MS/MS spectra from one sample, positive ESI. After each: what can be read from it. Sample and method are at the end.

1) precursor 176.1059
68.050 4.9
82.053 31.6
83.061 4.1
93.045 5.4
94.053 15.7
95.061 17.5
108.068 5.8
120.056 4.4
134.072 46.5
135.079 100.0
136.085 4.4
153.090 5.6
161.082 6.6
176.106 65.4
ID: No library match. Formula: undetermined. RT 395 s.

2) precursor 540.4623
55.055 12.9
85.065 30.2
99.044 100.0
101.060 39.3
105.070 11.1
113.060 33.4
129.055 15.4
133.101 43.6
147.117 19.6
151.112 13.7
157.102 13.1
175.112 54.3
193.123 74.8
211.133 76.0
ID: Ion formula probably C32H62NO5+. Estimated probability 0.58. RT 398 s.
Peak formulas, by exact mass: 55.055 C4H7+; 85.065 C5H9O+; 99.044 C5H7O2+; 101.060 C5H9O2+; 105.070 C8H9+; 113.060 C6H9O2+; 129.055 C6H9O3+; 133.101 C10H13+; 147.117 C11H15+; 151.112 C10H15O+; 157.102 C12H13+; 175.112 C12H15O+; 193.123 C12H17O2+; 211.133 C12H19O3+

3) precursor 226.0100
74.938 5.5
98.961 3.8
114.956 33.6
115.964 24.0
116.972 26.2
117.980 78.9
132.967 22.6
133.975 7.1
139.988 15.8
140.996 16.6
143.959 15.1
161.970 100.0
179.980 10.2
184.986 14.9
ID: Reads as inorganic or metal-containing ion. Estimated probability 0.80. RT 400 s.

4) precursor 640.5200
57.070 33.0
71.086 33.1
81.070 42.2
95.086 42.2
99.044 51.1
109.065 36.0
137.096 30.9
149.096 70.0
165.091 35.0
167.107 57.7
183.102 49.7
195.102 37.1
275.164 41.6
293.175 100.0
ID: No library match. Formula: undetermined. By mass alone: 95.086 C7H11+, 81.070 C6H9+, 71.086 C5H11+, 57.070 C4H9+. RT 400 s.

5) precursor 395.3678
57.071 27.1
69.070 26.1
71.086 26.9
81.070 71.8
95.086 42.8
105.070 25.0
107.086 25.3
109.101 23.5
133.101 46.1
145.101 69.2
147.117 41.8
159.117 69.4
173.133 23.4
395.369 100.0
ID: Likely formula C29H50O2 ([M+H-2H2O]+, ion C29H47+). Likely class: Steroids and steroid derivatives. Estimated probability 0.86. RT 401 s.
Peak formulas, by exact mass: 57.071 C4H9+; 69.070 C5H9+; 71.086 C5H11+; 81.070 C6H9+; 95.086 C7H11+; 105.070 C8H9+; 107.086 C8H11+; 109.101 C8H13+; 133.101 C10H13+; 145.101 C11H13+; 147.117 C11H15+; 159.117 C12H15+; 173.133 C13H17+; 395.369 precursor

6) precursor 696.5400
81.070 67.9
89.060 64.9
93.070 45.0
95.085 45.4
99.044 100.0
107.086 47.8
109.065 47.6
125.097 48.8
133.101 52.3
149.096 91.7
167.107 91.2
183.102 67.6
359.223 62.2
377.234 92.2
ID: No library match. Formula candidates: C40H74NO8+, score 0.54. The first would be C40H73NO8 as [M+H]+. If C40H74NO8+: assigned ions: 377.234 C22H33O5+, 359.223 C22H31O4+, 183.102 C10H15O3+, 167.107 C10H15O2+, 149.096 C10H13O+, 133.101 C10H13+, 109.065 C7H9O+, 107.086 C8H11+, 99.044 C5H7O2+, 95.085 C7H11+, 93.070 C7H9+, 81.070 C6H9+. RT 402 s.

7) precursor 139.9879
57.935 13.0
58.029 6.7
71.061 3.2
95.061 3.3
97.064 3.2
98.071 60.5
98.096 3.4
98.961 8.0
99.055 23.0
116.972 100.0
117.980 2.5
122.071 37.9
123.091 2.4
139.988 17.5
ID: Reads as inorganic or metal-containing ion. This scan alone may not settle the call. Estimated probability 0.78. RT 408 s.

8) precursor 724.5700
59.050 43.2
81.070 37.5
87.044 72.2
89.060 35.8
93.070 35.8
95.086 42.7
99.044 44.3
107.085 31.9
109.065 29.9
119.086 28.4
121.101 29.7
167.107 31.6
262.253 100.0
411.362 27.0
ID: A weak lead: HexCer 36:3;O2, C42H77NO8, [M+H]+. Estimated probability 0.60. RT 410 s.
Peak formulas, by exact mass: 59.050 C3H7O+; 81.070 C6H9+; 87.044 C4H7O2+; 93.070 C7H9+; 95.086 C7H11+; 99.044 C5H7O2+; 107.085 C8H11+; 109.065 C7H9O+; 119.086 C9H11+; 167.107 C10H15O2+; 262.253 C18H32N+

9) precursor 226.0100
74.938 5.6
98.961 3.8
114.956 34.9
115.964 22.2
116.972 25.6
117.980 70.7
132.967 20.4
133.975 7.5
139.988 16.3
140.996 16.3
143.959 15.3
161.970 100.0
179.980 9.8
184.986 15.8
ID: Reads as inorganic or metal-containing ion. Estimated probability 0.80. RT 410 s.

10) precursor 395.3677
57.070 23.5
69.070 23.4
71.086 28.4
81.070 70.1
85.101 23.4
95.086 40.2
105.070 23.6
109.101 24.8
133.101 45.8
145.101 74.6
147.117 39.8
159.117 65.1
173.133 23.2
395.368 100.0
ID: Likely formula C29H50O2 ([M+H-2H2O]+, ion C29H47+). Likely class: Steroids and steroid derivatives. Estimated probability 0.86. RT 411 s.
Peak formulas, by exact mass: 57.070 C4H9+; 69.070 C5H9+; 71.086 C5H11+; 81.070 C6H9+; 85.101 C6H13+; 95.086 C7H11+; 105.070 C8H9+; 109.101 C8H13+; 133.101 C10H13+; 145.101 C11H13+; 147.117 C11H15+; 159.117 C12H15+; 173.133 C13H17+; 395.368 precursor

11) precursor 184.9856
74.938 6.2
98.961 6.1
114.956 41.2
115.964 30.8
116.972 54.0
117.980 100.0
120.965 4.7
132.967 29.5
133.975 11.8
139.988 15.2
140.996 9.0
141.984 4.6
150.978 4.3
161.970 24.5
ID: Reads as inorganic or metal-containing ion. Estimated probability 0.80. RT 412 s.

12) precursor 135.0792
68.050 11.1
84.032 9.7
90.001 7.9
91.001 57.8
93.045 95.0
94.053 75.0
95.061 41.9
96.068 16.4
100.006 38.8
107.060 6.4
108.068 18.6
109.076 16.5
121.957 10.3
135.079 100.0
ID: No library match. Formula: undetermined. Losses from the precursor: HCN to 108.068. By mass alone: 107.060 C6H7N2+, 95.061 C5H7N2+, 93.045 C5H5N2+, 68.050 C4H6N+. RT 413 s.

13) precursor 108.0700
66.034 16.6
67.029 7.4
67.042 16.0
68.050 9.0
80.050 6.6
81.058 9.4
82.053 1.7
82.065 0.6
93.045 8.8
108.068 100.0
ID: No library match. Formula: undetermined. By mass alone: 93.045 C5H5N2+, 80.050 C5H6N+, 68.050 C4H6N+, 67.029 C3H3N2+, 66.034 C4H4N+. RT 414 s.

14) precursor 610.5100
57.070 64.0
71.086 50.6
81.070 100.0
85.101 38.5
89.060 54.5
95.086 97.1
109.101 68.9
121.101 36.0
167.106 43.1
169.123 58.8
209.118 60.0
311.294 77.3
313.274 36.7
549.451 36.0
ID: Ion formula probably C37H69O6+. RT 416 s.

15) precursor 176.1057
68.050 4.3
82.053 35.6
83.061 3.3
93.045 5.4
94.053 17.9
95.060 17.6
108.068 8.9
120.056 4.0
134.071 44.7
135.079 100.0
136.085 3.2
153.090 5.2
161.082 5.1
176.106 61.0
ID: Ion formula probably C9H15NNaO+. Another ion of the same compound would help confirm this. Estimated probability 0.68. RT 417 s.
Peak formulas, by exact mass: 68.050 C4H6N+ (C5H9NaO lost); 135.079 C7H12NaO+ (C2H3N lost); 176.106 precursor

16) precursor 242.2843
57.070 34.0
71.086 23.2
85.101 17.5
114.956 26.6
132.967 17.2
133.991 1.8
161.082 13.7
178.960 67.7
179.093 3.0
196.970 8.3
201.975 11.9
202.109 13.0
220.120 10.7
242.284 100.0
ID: Ion formula C16H36N+; adduct and structure open. RT 418 s.

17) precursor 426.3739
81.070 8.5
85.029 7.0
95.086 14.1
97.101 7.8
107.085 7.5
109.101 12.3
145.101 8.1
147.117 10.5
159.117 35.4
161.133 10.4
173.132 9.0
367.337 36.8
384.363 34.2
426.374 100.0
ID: Ion formula probably C29H48NO+. Likely class: Steroids and steroid derivatives. Estimated probability 0.76. RT 418 s.
Peak formulas, by exact mass: 81.070 C6H9+; 95.086 C7H11+; 97.101 C7H13+; 107.085 C8H11+; 109.101 C8H13+; 145.101 C11H13+; 147.117 C11H15+; 159.117 C12H15+; 161.133 C12H17+; 173.132 C13H17+; 367.337 C27H43+ (C2H5NO lost); 384.363 C27H46N+ (C2H2O lost); 426.374 precursor
Candidates, with the chance of each: 7% CC(=O)NC1CCC2(C)C(=CC=C3C2CCC2(C)C3CCC2C(C)CCCC(C)C)C1 as [M+H]+; 4% CC(=O)NC1CC2C3CCC(C(C)CCCC(C)C)C3(C)CCC2C2(C)CCC(O)CC12O as [M+H-2H2O]+; 89% none of these

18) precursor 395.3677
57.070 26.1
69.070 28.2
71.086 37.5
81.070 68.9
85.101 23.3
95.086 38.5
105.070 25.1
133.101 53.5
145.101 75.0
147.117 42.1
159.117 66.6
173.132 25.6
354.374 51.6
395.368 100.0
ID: Likely formula C29H50O2 ([M+H-2H2O]+, ion C29H47+). Likely class: Steroids and steroid derivatives. Estimated probability 0.86. RT 422 s.
Peak formulas, by exact mass: 57.070 C4H9+; 69.070 C5H9+; 71.086 C5H11+; 81.070 C6H9+; 85.101 C6H13+; 95.086 C7H11+; 105.070 C8H9+; 133.101 C10H13+; 145.101 C11H13+; 147.117 C11H15+; 159.117 C12H15+; 173.132 C13H17+; 395.368 precursor

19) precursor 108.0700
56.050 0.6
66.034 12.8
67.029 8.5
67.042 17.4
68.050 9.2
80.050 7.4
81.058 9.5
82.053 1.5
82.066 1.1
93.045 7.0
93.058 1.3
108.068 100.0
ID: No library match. Formula: undetermined. By mass alone: 93.045 C5H5N2+, 80.050 C5H6N+, 68.050 C4H6N+, 67.029 C3H3N2+, 66.034 C4H4N+. RT 424 s.

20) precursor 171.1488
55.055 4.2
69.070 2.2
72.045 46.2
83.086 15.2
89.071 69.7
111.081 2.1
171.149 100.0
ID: Likely formula C9H18N2O ([M+H]+, ion C9H19N2O+). Estimated probability 0.90. RT 425 s.
Peak formulas, by exact mass: 55.055 C4H7+ (C5H12N2O lost); 72.045 C3H6NO+ (C6H13N lost); 83.086 C6H11+ (C3H8N2O lost); 89.071 C3H9N2O+ (C6H10 lost); 171.149 precursor
Candidates for C9H18N2O [M+H]+, with the chance of each: 28% 3-Cyclohexyl-1,1-dimethylurea, CN(C)C(=O)NC1CCCCC1; 72% none of these

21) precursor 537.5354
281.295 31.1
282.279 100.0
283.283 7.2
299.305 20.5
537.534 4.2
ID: Tentatively N-[2-(hexadecanoylamino)ethyl]hexadecanamide, CCCCCCCCCCCCCCCC(=O)NCCNC(=O)CCCCCCCCCCCCCCC or a related isomer (C34H68N2O2, [M+H]+). Likely class: Fatty Acyls. Estimated probability 0.68. RT 427 s.
Peak formulas, by exact mass: 281.295 C18H37N2+; 282.279 C18H36NO+; 299.305 C18H39N2O+; 537.534 precursor
Candidates for C34H68N2O2 [M+H]+, with the chance of each: 68% N-[2-(hexadecanoylamino)ethyl]hexadecanamide, CCCCCCCCCCCCCCCC(=O)NCCNC(=O)CCCCCCCCCCCCCCC; 32% none of these

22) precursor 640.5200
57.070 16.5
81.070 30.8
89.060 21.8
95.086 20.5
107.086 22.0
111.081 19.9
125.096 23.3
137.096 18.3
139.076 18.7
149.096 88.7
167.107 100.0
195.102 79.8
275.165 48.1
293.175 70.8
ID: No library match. Formula: undetermined. By mass alone: 107.086 C8H11+, 95.086 C7H11+, 89.060 C4H9O2+, 81.070 C6H9+, 57.070 C4H9+. RT 427 s.

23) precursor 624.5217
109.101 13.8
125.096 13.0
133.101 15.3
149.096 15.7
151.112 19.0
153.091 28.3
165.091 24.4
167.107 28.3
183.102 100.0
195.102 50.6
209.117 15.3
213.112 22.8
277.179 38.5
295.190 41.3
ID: Ion formula probably C37H70NO6+. Estimated probability 0.52. RT 428 s.
Peak formulas, by exact mass: 109.101 C8H13+; 133.101 C10H13+; 149.096 C10H13O+; 151.112 C10H15O+; 153.091 C9H13O2+; 165.091 C10H13O2+; 167.107 C10H15O2+; 183.102 C10H15O3+; 195.102 C11H15O3+; 209.117 C12H17O3+; 213.112 C11H17O4+; 277.179 C17H25O3+; 295.190 C17H27O4+

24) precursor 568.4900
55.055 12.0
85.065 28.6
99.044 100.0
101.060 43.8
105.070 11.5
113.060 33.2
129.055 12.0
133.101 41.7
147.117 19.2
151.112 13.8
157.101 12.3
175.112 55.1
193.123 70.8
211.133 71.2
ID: Ion formula probably C34H66NO5+. This scan alone may not settle the call. Estimated probability 0.60. RT 428 s.
Peak formulas, by exact mass: 55.055 C4H7+; 85.065 C5H9O+; 99.044 C5H7O2+; 101.060 C5H9O2+; 105.070 C8H9+; 113.060 C6H9O2+; 129.055 C6H9O3+; 133.101 C10H13+; 147.117 C11H15+; 151.112 C10H15O+; 157.101 C12H13+; 175.112 C12H15O+; 193.123 C12H17O2+; 211.133 C12H19O3+

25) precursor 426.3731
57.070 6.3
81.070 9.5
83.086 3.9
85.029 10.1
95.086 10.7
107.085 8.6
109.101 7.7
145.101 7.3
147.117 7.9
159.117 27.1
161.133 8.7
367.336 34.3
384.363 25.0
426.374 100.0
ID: Ion formula probably C29H48NO+. Likely class: Steroids and steroid derivatives. Estimated probability 0.76. RT 429 s.
Peak formulas, by exact mass: 57.070 C4H9+; 81.070 C6H9+; 83.086 C6H11+; 95.086 C7H11+; 107.085 C8H11+; 109.101 C8H13+; 145.101 C11H13+; 147.117 C11H15+; 159.117 C12H15+; 161.133 C12H17+; 367.336 C27H43+ (C2H5NO lost); 384.363 C27H46N+ (C2H2O lost); 426.374 precursor
Candidates, with the chance of each: 7% CC(=O)NC1CCC2(C)C(=CC=C3C2CCC2(C)C3CCC2C(C)CCCC(C)C)C1 as [M+H]+; 4% CC(=O)NC1CC2C3CCC(C(C)CCCC(C)C)C3(C)CCC2C2(C)CCC(O)CC12O as [M+H-2H2O]+; 89% none of these

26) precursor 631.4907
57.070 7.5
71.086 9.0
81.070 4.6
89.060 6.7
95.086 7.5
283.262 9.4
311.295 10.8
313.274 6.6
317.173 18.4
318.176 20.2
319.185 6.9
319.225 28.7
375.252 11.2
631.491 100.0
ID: Ion formula probably C37H68NaO6+. RT 429 s.
Peak formulas, by exact mass: 57.070 C4H9+; 71.086 C5H11+; 81.070 C6H9+; 95.086 C7H11+; 283.262 C18H35O2+; 311.295 C20H39O2+; 313.274 C19H37O3+; 317.173 C17H26NaO4+; 375.252 C21H36NaO4+; 631.491 precursor

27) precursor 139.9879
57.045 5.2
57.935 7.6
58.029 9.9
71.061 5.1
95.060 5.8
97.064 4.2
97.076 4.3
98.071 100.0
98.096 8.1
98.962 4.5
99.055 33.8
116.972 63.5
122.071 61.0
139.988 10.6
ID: Reads as inorganic or metal-containing ion. This scan alone may not settle the call. Estimated probability 0.78. RT 430 s.

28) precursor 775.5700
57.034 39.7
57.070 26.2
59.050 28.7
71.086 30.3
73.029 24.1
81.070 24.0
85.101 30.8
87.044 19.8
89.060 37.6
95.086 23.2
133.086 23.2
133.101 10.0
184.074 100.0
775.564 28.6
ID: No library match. Formula: undetermined. By mass alone: 133.101 C10H13+, 95.086 C7H11+, 89.060 C4H9O2+, 87.044 C4H7O2+, 85.101 C6H13+, 81.070 C6H9+, 73.029 C3H5O2+, 71.086 C5H11+, 59.050 C3H7O+, 57.070 C4H9+, 57.034 C3H5O+. RT 431 s.

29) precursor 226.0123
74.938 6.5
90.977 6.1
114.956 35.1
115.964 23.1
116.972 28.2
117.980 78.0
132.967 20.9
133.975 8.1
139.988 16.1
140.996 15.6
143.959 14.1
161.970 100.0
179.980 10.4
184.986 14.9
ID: Reads as inorganic or metal-containing ion. Estimated probability 0.80. RT 431 s.

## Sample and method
Sample origin: Homo sapiens
Instrument: Q Exactive
Study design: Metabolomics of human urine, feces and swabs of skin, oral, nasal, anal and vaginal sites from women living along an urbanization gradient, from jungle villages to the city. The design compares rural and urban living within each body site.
Run details: material: oral cavity; extract: ethanol-water (9:1); method: C18 positive ESI, Q Exactive; clinical group: healthy
Data set: Amerindians UrbanizationGradient
Accession: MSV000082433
